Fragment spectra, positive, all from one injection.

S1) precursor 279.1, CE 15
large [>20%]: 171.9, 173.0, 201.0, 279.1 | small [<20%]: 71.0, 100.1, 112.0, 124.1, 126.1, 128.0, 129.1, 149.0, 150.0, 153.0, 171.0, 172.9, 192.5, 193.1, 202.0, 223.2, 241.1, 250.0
Ion formula C18H16OP+; adduct and structure open. This scan alone may not settle the call. It comes off at 739 s.

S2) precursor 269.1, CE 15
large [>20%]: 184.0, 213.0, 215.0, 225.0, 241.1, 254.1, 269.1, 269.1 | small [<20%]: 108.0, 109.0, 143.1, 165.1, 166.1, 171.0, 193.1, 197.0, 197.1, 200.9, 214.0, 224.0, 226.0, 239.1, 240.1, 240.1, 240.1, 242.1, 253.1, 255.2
Best ion formula, uncertain: C17H17OS+. This scan alone may not settle the call. It comes off at 742 s.

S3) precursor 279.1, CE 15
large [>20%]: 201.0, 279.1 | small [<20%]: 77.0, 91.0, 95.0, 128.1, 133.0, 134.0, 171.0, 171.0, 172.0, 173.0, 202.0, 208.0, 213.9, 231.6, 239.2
Ion formula C18H16OP+; adduct and structure open. This scan alone may not settle the call. It comes off at 741 s.

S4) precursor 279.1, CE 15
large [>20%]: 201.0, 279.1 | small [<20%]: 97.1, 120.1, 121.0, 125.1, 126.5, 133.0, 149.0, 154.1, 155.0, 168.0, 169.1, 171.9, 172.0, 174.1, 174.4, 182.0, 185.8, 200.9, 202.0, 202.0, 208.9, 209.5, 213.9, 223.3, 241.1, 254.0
Ion formula C18H16OP+; adduct and structure open. This scan alone may not settle the call. It comes off at 738 s.

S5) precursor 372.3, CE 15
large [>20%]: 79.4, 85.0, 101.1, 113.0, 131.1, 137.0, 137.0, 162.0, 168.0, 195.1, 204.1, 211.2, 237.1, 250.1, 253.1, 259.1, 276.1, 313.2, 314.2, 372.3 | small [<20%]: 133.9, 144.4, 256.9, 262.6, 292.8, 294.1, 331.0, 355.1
Best ion formula, uncertain: C21H42NO4+. This spectrum alone may not be enough to confirm it. It comes off at 741 s.

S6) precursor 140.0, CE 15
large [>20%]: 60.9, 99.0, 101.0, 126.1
Likely inorganic or metal-containing ion. This scan alone may not settle the call. (p = 0.78). It comes off at 740 s.

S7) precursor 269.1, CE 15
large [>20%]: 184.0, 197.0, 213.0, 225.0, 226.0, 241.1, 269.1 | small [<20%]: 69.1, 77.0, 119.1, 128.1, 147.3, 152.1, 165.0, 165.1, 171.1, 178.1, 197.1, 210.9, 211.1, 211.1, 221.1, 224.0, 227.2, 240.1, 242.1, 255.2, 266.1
Best ion formula, uncertain: C17H17OS+. This scan alone may not settle the call. It comes off at 741 s.

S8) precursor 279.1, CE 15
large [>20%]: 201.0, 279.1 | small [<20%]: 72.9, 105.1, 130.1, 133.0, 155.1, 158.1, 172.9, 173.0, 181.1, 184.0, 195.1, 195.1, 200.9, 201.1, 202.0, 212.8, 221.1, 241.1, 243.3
Ion formula C18H16OP+; adduct and structure open. This scan alone may not settle the call. It comes off at 741 s.

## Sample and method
Mass spectrometer: Waters SYNAPT G2-S
